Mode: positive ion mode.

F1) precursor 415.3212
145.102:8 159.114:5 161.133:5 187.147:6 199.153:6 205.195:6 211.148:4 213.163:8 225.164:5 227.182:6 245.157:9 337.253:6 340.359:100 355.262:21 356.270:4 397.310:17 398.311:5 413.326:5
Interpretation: Ion formula C27H43O3+; adduct and structure open. Much of the strong signal is not assigned to this ion. Retention 6.4 min.

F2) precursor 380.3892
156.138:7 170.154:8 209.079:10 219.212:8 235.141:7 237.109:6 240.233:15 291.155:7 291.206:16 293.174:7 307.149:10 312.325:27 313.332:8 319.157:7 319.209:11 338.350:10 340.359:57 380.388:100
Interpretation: Ion formula probably C25H50NO+. Retention 6.4 min.

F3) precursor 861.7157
435.345:96[C27H47O4+] 436.348:26 449.361:100[C28H49O4+] 450.364:30 451.366:5
Interpretation: A weak lead: HexCer 42:1;O4, C48H93NO10, [M+NH4]+. (p = 0.64). Retention 6.3 min.

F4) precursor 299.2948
149.131:8 163.148:5[C12H19+] 187.170:10[C11H23O2+] 201.187:6 219.214:4 237.217:5 257.247:100[C16H33O2+ (loss of C3H6)] 258.251:13 275.256:23
Interpretation: [M+H]+ of C19H38O2; a weak lead is Isopropyl palmitate, CCCCCCCCCCCCCCCC(=O)OC(C)C or something close to it. Likely class: Fatty Acyls. (p = 0.50). Retention 6.4 min.
Possible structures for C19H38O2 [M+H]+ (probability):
Isopropyl palmitate, CCCCCCCCCCCCCCCC(=O)OC(C)C: 0.50
Propyl palmitate, CCCCCCCCCCCCCCCC(=O)OCCC: 0.05
not listed: 0.45

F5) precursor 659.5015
149.131:15 219.209:16 223.205:100[C15H27O+] 224.207:25 237.221:93[C16H29O+] 245.151:16[C14H22NaO2+] 317.190:29[C23H25O+] 319.203:88[C21H28NaO+] 319.241:15[C24H31+] 320.207:22 337.251:35[C24H33O+] 338.256:15 354.282:15 355.263:74[C24H35O2+] 356.266:29 397.312:67 398.313:22 656.469:20
Interpretation: Ion formula probably C42H68NaO4+. (p = 0.53). Retention 6.4 min.

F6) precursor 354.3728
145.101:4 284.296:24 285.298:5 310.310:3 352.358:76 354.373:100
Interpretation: Ion formula C23H48NO+; adduct and structure open. Retention 6.1 min.

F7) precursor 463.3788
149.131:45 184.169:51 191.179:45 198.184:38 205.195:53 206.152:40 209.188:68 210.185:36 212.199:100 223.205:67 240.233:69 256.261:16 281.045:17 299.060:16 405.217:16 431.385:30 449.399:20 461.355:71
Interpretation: Ion formula probably C29H51O4+. Retention 6.5 min.

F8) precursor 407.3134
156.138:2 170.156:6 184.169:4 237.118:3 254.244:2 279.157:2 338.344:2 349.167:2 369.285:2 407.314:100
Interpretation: Ion formula C23H44NaO4+; adduct and structure open. This ion alone may not settle the call. Retention 6.3 min.

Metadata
Mass spectrometer: maXis
Preparation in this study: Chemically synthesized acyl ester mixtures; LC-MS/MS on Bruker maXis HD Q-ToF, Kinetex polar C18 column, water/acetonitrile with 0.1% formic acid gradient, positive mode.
Method: LC-MS/MS, maXis Q-ToF, positive mode
Run type: standard
Material: synthetic acyl ester mixture with fatty acid C16:0
Title: Synthetic mixtures of acyl esters
Accession: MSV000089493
